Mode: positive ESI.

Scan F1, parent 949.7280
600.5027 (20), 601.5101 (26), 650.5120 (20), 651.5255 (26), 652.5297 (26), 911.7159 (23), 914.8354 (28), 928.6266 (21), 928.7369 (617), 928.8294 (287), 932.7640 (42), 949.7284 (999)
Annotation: Tentative composition C61H98NaO6+. Another ion of the same compound would help confirm this. RT 604 s.

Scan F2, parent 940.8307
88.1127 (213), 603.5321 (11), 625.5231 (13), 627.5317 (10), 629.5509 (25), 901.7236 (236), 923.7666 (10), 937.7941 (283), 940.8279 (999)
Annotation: Tentative composition C60H110NO6+. This scan alone may not settle the call. RT 608 s.

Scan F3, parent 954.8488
102.1281 (226), 629.5485 (39), 901.7191 (78), 937.7966 (115), 940.7457 (80), 940.8276 (999, C60H110NO6+ (loss of CH2)), 954.8424 (682, C61H112NO6+ precursor)
Annotation: Tentative composition C61H112NO6+. Confidence 0.64. RT 608 s.

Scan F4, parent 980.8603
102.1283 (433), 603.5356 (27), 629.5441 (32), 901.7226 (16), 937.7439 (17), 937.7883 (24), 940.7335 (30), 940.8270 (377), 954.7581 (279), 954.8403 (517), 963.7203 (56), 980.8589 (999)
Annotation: Tentative composition C63H114NO6+. This scan alone may not settle the call. RT 608 s.

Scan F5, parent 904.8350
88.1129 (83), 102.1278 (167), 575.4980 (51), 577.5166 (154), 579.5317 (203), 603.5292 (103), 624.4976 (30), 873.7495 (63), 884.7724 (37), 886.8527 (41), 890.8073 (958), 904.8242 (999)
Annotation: Tentative composition C57H110NO6+. This scan alone may not settle the call. RT 614 s.

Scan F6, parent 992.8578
88.1132 (155), 575.5000 (69), 599.5016 (42, C39H67O4+), 601.5202 (194, C39H69O4+), 603.5340 (33), 625.5181 (39), 627.5330 (63, C41H71O4+), 649.5179 (176, C43H69O4+), 651.5334 (190, C43H71O4+), 675.5314 (53), 931.7697 (177), 948.7990 (999, C61H106NO6+ (loss of C3H8)), 992.8602 (767, C64H114NO6+ precursor)
Annotation: Tentative composition C64H114NO6+. Confidence 0.77. RT 617 s.

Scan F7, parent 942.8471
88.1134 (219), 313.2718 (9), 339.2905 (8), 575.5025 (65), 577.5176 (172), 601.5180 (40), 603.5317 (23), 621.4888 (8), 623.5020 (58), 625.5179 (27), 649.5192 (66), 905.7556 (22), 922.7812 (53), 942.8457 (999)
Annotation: The ion is C60H112NO6+. RT 619 s.

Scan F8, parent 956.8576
88.1129 (21), 102.1287 (297), 939.7698 (20), 942.8445 (430, C60H112NO6+ (loss of CH2)), 956.8619 (999, C61H114NO6+ precursor)
Annotation: Tentative composition C61H114NO6+. This scan alone may not settle the call. Confidence 0.78. RT 619 s.

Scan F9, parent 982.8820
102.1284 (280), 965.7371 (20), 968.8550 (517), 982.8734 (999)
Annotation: The ion is C63H116NO6+. This scan alone may not settle the call. RT 622 s.

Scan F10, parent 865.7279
549.4849 (51), 561.4844 (393, C34H66NaO4+), 563.5015 (442), 565.5186 (68), 573.4885 (71), 575.5010 (229), 577.5185 (75), 587.5032 (260), 589.5206 (75), 601.5181 (280), 603.5328 (138), 843.7446 (49), 860.7678 (519), 865.7235 (999, C54H98NaO6+ precursor)
Annotation: The ion is C54H98NaO6+. Class: Glycerolipids. Another ion of the same compound would help confirm this. Confidence 0.98. RT 623 s.

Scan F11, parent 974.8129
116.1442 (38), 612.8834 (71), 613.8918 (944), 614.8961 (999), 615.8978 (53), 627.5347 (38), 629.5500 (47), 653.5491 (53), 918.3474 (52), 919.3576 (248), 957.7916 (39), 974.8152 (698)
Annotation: Tentative composition C63H108NO6+. Much of the strong signal is not assigned to this ion. RT 627 s.

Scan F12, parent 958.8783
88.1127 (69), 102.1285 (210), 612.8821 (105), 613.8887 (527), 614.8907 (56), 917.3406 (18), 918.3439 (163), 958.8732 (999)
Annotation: Fragments with one fitting formula: 102.1285 C6H16N+, 88.1127 C5H14N+. No confident formula. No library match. RT 632 s.

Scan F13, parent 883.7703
535.4717 (46), 537.4865 (525), 549.4851 (116), 551.5007 (175), 563.5006 (810), 565.5176 (82), 577.5173 (421), 579.5323 (27), 591.5326 (91), 599.4982 (37, C37H68NaO4+), 601.5200 (49), 836.7654 (546), 883.7719 (999, C55H104NaO6+ precursor)
Annotation: Tentative composition C55H104NaO6+. Confidence 0.60. RT 633 s.

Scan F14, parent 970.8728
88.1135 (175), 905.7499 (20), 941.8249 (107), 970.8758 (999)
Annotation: Tentative composition C62H116NO6+. This scan alone may not settle the call. RT 634 s.

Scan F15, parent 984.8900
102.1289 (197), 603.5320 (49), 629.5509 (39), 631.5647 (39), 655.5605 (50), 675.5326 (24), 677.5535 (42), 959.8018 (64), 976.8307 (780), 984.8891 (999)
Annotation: Tentative composition C63H118NO6+. RT 634 s.

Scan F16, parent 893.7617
59.0626 (15), 551.5038 (23), 575.5016 (35), 577.5167 (56), 587.5024 (23), 589.5157 (323), 591.5314 (259), 601.5159 (230), 603.5311 (79, C37H72NaO4+), 615.5305 (51, C38H72NaO4+), 833.7571 (13), 871.7660 (17), 888.7969 (77), 893.7544 (999, C56H102NaO6+ precursor)
Annotation: Tentative composition C56H102NaO6+. RT 636 s.

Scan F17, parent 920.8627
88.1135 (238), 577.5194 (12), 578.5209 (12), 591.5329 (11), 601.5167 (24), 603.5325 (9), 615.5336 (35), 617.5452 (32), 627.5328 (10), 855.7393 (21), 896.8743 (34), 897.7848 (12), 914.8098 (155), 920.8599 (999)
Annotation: Tentative composition C58H114NO6+. RT 639 s.

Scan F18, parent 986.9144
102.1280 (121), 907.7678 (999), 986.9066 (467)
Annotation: The ion is C63H120NO6+. This scan alone may not settle the call. Much of the strong signal is not assigned to this ion. RT 645 s.

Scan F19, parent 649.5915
81.0706 (16, C6H9+), 88.1133 (16), 243.2114 (21, C18H27+), 247.2384 (18), 273.2562 (18, C20H33+), 301.2921 (27), 347.2968 (31, C23H39O2+), 361.3088 (173, C24H41O2+), 369.3499 (215, C27H45+), 373.3087 (123, C25H41O2+), 387.3306 (27), 441.3695 (17), 562.3986 (73), 649.5883 (999, C45H77O2+ precursor)
Annotation: Tentatively the lipid CE 18:2 (C45H76O2, [M+H]+). Confidence 0.55. RT 650 s.

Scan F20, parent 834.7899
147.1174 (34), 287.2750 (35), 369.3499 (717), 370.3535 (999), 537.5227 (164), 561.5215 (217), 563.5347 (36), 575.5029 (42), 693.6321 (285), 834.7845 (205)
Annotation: Tentative composition C53H104NO5+. RT 652 s.

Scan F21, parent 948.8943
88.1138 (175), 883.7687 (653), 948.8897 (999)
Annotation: The ion is C60H118NO6+. This scan alone may not settle the call. RT 654 s.

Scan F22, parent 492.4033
102.1288 (999, C6H16N+), 363.1705 (30), 475.2984 (46), 478.3870 (189, C29H52NO4+ (loss of CH2)), 492.4054 (203, C30H54NO4+ precursor)
Annotation: Tentative composition C30H54NO4+. Confidence 0.50. RT 658 s.

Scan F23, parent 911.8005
577.5152 (23, C35H70NaO4+), 605.5479 (192), 607.5633 (109), 627.5294 (8, C39H72NaO4+), 633.5802 (31), 906.8452 (67), 908.8776 (7), 911.8007 (999, C57H108NaO6+ precursor)
Annotation: Tentative composition C57H108NaO6+. RT 669 s.

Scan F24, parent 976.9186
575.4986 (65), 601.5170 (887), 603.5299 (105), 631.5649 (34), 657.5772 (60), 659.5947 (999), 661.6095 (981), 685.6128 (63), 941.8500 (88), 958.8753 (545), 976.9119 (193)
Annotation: Tentative composition C62H122NO6+. Much of the strong signal is not assigned to this ion. RT 670 s.

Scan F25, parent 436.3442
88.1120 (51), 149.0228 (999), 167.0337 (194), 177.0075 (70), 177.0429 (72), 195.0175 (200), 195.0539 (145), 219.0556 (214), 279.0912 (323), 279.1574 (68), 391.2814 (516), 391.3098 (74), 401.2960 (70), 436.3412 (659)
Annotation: Tentative composition C26H46NO4+. This scan alone may not settle the call. RT 673 s.

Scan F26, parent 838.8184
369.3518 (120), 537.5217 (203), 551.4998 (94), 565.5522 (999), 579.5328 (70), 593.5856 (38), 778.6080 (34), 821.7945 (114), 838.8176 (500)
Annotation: The ion is C53H108NO5+. RT 678 s.

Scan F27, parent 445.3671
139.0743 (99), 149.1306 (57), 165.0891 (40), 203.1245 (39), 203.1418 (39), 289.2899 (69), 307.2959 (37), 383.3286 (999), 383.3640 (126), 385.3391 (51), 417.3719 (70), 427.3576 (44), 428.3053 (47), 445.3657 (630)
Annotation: Tentative composition C29H49O3+. This scan alone may not settle the call. RT 679 s.

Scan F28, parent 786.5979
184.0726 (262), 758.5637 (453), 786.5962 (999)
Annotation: Tentative composition C44H85NO8P+. This scan alone may not settle the call. RT 682 s.

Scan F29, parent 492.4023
102.1286 (999), 165.0909 (57, C10H13O2+), 429.3718 (282, C29H49O2+ (loss of CH5NO2)), 475.2957 (32), 492.4032 (190, C30H54NO4+ precursor)
Annotation: Tentative composition C30H54NO4+. This scan alone may not settle the call. Confidence 0.77. RT 686 s.

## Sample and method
Run type: pooled QC
Title: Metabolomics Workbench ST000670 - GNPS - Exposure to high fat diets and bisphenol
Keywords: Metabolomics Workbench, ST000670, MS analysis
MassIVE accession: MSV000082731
